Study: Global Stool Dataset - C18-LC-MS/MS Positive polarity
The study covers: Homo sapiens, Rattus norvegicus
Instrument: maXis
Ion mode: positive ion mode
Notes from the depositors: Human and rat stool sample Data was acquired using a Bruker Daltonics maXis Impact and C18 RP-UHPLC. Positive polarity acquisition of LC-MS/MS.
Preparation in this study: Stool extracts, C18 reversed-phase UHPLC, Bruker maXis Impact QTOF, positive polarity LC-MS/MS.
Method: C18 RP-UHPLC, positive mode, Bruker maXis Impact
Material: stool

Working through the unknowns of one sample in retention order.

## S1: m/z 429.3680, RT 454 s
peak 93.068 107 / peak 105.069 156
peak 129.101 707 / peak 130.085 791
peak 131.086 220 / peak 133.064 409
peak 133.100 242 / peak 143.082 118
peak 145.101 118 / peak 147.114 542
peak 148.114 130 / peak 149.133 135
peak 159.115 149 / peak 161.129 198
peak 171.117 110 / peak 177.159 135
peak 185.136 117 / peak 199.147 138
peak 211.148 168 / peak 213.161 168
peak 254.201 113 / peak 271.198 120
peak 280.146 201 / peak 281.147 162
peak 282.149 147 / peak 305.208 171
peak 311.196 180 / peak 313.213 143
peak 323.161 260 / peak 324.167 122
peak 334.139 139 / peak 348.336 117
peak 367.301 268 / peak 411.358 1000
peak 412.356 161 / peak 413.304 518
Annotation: Tentative composition C24H49N2O4+.

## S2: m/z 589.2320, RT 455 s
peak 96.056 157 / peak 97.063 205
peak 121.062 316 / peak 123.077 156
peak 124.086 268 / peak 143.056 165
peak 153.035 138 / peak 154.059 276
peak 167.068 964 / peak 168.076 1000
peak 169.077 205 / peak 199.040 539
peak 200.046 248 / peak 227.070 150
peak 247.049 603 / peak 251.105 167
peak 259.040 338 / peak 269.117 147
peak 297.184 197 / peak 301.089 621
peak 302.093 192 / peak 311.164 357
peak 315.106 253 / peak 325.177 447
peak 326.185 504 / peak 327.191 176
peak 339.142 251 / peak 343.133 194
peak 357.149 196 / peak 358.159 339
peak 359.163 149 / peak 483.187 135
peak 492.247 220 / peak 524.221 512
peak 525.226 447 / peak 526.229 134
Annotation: Low-mass fragments fit 168.076 C7H10N3O2+, 124.086 C6H10N3+.

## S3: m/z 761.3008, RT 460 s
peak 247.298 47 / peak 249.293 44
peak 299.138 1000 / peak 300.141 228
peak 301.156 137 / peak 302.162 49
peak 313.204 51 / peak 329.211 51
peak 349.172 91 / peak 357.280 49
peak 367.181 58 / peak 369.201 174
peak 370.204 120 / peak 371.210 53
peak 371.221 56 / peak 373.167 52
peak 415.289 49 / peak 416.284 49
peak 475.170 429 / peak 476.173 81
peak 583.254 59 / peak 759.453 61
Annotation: Tentative composition C39H45N4O12+. Estimated probability 0.58.
Annotated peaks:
299.138 C17H19N2O3+
301.156 C20H19N3+•
329.211 C21H29O3+
369.201 C18H29N2O6+
371.210 C25H27N2O+
475.170 C23H27N2O9+
Structure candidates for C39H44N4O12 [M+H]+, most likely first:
Bilirubin glucuronide, C=CC1=C(C)C(=Cc2[nH]c(Cc3[nH]c(C=C4NC(=O)C(C)=C4C=C)c(C)c3CCC(=O)O)c(CCC(=O)OC3OC(C(=O)O)C(O)C(O)C3O)c2C)NC1=O, p=0.22
mono(glucosyluronic acid)bilirubin, C=CC1=C(C)C(=Cc2[nH]c(Cc3[nH]c(C=C4NC(=O)C(C)=C4C=C)c(C)c3CCC(=O)OC3OC(C(=O)O)C(O)C(O)C3O)c(CCC(=O)O)c2C)NC1=O, p=0.12
C=CC1=C(C)C(=Cc2[nH]c(Cc3[nH]c(C=C4NC(=O)C(C)=C4C=C)c(C)c3CCC(=O)O)c(CCC(=O)OC3C(O)OC(C(=O)O)C(O)C3O)c2C)NC1=O, p=0.05
none of these, p=0.61
